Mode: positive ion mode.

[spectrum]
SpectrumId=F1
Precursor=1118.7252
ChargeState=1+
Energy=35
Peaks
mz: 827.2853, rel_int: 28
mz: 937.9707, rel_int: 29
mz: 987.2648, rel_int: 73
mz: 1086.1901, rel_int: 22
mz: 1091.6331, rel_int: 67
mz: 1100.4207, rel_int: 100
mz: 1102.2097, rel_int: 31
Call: Tentative composition C60H96N9O11+. Another ion of the same compound would help confirm this. Some main peaks are unassigned, so the spectrum may be mixed. Retention time: 15.4 min.

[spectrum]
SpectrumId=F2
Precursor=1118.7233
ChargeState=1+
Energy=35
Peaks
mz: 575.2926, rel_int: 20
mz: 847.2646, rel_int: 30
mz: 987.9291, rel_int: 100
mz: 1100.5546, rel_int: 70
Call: Tentative composition C60H96N9O11+. Another ion of the same compound would help confirm this. Some main peaks are unassigned, so the spectrum may be mixed. Retention time: 15.5 min.

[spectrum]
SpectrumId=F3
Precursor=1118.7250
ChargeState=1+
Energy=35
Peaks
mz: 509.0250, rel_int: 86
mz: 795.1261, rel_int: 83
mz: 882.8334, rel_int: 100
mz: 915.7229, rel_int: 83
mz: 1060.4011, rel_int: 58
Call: Tentative composition C60H96N9O11+. Another ion of the same compound would help confirm this. Some main peaks are unassigned, so the spectrum may be mixed. Retention time: 15.5 min.

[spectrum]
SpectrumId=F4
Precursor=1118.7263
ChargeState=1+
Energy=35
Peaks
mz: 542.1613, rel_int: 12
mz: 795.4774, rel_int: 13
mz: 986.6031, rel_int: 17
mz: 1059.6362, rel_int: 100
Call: Tentative composition C60H96N9O11+. Another ion of the same compound would help confirm this. Retention time: 15.5 min.

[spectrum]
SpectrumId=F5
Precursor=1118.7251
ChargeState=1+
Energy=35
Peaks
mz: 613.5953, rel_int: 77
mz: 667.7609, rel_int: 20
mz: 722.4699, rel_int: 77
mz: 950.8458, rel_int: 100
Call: Tentative composition C60H96N9O11+. Another ion of the same compound would help confirm this. Retention time: 15.6 min.

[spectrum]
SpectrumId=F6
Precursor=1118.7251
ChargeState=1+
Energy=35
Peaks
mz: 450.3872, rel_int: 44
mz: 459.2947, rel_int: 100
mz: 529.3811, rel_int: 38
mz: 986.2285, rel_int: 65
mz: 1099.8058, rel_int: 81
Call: Tentative composition C60H96N9O11+. Another ion of the same compound would help confirm this. Some main peaks are unassigned, so the spectrum may be mixed. Retention time: 15.6 min.

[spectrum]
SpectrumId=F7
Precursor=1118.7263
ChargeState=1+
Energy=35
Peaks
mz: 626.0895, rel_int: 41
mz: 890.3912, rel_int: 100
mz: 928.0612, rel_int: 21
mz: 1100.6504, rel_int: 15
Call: Tentative composition C60H96N9O11+. Another ion of the same compound would help confirm this. Some main peaks are unassigned, so the spectrum may be mixed. Retention time: 15.7 min.

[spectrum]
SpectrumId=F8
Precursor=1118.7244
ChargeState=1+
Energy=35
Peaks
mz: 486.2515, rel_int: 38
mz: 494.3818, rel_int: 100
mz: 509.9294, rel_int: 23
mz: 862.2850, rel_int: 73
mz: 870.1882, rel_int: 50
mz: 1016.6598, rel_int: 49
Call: Tentative composition C60H96N9O11+. Another ion of the same compound would help confirm this. Retention time: 15.7 min.

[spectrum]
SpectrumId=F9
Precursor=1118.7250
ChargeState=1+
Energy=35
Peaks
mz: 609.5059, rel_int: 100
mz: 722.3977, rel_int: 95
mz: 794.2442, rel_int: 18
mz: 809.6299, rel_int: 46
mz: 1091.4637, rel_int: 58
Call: Tentative composition C60H96N9O11+. Another ion of the same compound would help confirm this. Some main peaks are unassigned, so the spectrum may be mixed. Retention time: 15.8 min.

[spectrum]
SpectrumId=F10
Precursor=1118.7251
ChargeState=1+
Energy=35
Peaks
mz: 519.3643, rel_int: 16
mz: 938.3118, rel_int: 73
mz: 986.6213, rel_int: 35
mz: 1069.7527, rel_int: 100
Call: Tentative composition C60H96N9O11+. Another ion of the same compound would help confirm this. Some main peaks are unassigned, so the spectrum may be mixed. Retention time: 15.8 min.

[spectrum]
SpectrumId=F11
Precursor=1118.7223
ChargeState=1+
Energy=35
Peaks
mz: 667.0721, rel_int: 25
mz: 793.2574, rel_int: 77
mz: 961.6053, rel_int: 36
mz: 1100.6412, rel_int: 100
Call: Tentative composition C60H96N9O11+. Another ion of the same compound would help confirm this. Some main peaks are unassigned, so the spectrum may be mixed. Retention time: 15.9 min.

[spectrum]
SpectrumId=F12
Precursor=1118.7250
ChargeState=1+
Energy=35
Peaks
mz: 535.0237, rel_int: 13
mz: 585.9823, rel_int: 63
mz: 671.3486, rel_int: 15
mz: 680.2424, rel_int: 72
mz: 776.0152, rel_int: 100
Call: Tentative composition C60H96N9O11+. Another ion of the same compound would help confirm this. Some main peaks are unassigned, so the spectrum may be mixed. Retention time: 16.0 min.

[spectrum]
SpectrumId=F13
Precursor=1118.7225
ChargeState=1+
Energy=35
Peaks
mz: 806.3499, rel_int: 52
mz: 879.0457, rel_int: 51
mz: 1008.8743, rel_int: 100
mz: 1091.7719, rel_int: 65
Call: Tentative composition C60H96N9O11+. Another ion of the same compound would help confirm this. Some main peaks are unassigned, so the spectrum may be mixed. Retention time: 16.0 min.

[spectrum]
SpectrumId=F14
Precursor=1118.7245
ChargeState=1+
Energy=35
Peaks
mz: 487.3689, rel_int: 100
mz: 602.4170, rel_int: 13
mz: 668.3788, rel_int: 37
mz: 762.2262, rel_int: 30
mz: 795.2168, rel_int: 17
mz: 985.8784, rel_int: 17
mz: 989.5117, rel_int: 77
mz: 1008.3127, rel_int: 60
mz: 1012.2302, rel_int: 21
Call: Tentative composition C60H96N9O11+. Another ion of the same compound would help confirm this. Some main peaks are unassigned, so the spectrum may be mixed. Retention time: 16.0 min.

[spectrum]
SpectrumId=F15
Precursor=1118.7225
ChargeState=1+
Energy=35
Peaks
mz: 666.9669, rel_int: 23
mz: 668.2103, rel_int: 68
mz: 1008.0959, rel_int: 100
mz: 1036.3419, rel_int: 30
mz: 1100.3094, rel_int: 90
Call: Tentative composition C60H96N9O11+. Another ion of the same compound would help confirm this. Some main peaks are unassigned, so the spectrum may be mixed. Retention time: 16.1 min.

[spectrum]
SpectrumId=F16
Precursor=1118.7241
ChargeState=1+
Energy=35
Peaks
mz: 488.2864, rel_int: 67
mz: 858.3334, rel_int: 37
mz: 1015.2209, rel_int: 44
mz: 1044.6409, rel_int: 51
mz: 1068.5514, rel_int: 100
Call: Tentative composition C60H96N9O11+. Another ion of the same compound would help confirm this. Some main peaks are unassigned, so the spectrum may be mixed. Retention time: 16.2 min.

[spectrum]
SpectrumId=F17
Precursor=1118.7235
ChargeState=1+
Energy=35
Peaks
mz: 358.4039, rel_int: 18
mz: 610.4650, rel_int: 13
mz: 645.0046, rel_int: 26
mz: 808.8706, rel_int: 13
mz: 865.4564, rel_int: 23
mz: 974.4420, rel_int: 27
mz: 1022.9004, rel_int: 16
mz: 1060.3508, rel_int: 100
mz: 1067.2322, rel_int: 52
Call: Tentative composition C60H96N9O11+. Another ion of the same compound would help confirm this. Some main peaks are unassigned, so the spectrum may be mixed. Retention time: 16.3 min.

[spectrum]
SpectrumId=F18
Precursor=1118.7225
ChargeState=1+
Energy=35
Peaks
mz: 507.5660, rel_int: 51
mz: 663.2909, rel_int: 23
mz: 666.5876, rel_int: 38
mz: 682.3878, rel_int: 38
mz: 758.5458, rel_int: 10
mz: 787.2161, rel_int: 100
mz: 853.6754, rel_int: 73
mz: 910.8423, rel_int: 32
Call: Tentative composition C60H96N9O11+. Another ion of the same compound would help confirm this. Retention time: 16.3 min.

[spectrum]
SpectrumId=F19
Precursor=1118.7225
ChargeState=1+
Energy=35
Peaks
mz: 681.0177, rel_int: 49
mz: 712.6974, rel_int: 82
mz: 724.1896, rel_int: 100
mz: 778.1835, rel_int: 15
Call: Tentative composition C60H96N9O11+. Another ion of the same compound would help confirm this. Some main peaks are unassigned, so the spectrum may be mixed. Retention time: 16.4 min.

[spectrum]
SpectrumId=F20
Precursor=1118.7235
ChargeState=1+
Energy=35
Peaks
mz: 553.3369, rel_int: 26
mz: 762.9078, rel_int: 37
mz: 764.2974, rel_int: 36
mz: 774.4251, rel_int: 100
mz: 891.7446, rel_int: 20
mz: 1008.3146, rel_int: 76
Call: Tentative composition C60H96N9O11+. Another ion of the same compound would help confirm this. Some main peaks are unassigned, so the spectrum may be mixed. Retention time: 16.4 min.

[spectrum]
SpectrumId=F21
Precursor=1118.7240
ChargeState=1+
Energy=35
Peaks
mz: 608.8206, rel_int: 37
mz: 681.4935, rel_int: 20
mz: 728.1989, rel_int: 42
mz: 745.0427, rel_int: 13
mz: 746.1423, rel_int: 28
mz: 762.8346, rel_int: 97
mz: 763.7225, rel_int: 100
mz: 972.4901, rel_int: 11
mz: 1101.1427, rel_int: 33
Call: Composition C60H96N9O11+; not identified further. Another ion of the same compound would help confirm this. Some main peaks are unassigned, so the spectrum may be mixed. Retention time: 16.5 min.

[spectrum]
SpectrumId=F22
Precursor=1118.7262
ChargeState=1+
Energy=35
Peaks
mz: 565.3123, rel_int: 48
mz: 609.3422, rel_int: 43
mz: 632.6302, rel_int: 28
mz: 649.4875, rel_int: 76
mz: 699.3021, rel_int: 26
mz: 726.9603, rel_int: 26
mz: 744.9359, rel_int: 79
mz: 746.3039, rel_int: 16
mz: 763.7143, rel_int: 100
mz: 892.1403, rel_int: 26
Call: Composition C60H96N9O11+; not identified further. Another ion of the same compound would help confirm this. Retention time: 16.5 min.

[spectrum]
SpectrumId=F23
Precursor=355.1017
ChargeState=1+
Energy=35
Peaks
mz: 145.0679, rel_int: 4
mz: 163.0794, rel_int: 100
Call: Composition C16H19O9+; not identified further. A better scan would help confirm this. Some main peaks are unassigned, so the spectrum may be mixed. Retention time: 16.6 min.

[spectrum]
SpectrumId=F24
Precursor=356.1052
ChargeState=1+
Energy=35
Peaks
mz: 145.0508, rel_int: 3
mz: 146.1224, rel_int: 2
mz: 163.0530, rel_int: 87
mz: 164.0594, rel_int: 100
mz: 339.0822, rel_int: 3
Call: Composition C16H19O9+; not identified further. What was isolated is the M+1 isotope of that ion. Retention time: 16.6 min.

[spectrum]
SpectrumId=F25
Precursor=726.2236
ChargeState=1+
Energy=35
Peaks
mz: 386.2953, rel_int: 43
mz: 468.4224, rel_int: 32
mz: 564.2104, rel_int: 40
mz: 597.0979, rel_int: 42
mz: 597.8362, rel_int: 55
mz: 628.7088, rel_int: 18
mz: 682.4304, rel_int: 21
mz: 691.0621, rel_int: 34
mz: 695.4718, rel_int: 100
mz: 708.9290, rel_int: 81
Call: Composition C32H40NO18+; not identified further. Another ion of the same compound would help confirm this. Some main peaks are unassigned, so the spectrum may be mixed. Retention time: 16.6 min.

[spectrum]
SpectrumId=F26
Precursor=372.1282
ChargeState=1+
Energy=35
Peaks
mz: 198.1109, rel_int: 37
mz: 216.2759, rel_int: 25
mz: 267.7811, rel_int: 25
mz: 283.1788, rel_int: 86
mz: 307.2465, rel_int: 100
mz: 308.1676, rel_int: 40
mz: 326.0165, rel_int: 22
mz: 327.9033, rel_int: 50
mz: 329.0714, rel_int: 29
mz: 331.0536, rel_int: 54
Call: Composition C16H22NO9+; not identified further. Another ion of the same compound would help confirm this. Some main peaks are unassigned, so the spectrum may be mixed. Retention time: 16.6 min.

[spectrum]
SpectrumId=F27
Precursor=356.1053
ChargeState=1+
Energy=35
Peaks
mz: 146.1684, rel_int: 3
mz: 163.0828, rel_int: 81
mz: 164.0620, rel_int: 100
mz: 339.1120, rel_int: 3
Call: [M+H]+ of C16H18O9; probably Chlorogenic Acid, O=C(C=Cc1ccc(O)c(O)c1)OC1CC(O)(C(=O)O)CC(O)C1O or a near isomer. What was isolated is the M+1 isotope of that ion. Retention time: 16.6 min.

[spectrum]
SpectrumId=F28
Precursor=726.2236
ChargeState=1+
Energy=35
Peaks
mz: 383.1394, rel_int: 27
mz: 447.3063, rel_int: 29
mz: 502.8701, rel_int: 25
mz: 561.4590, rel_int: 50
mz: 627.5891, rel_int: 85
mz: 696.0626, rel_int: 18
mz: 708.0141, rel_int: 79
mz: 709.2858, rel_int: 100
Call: Composition C32H40NO18+; not identified further. Another ion of the same compound would help confirm this. Some main peaks are unassigned, so the spectrum may be mixed. Retention time: 16.6 min.

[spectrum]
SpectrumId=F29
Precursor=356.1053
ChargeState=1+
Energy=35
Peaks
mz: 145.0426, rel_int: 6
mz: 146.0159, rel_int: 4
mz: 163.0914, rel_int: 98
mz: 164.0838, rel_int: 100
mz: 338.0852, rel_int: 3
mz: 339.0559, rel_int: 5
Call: [M+H]+ of C16H18O9; probably Chlorogenic Acid, O=C(C=Cc1ccc(O)c(O)c1)OC1CC(O)(C(=O)O)CC(O)C1O or a near isomer. What was isolated is the M+1 isotope of that ion. Retention time: 16.7 min.

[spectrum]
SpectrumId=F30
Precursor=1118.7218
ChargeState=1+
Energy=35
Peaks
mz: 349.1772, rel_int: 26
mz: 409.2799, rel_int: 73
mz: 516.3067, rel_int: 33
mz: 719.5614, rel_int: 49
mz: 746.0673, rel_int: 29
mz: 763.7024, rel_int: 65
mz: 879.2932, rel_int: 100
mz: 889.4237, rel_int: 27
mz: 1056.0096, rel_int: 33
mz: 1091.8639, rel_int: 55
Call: Tentative composition C60H96N9O11+. Another ion of the same compound would help confirm this. Retention time: 16.7 min.

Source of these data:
Species named by the depositors: Brassica oleracea var. capitata
Mass spectrometer: LTQ-FT (Thermo Fisher Scientific)
Sample metadata: cultivar: K7-705; organism: Brassica oleracea var. capitata; tissue: leaf
Dataset: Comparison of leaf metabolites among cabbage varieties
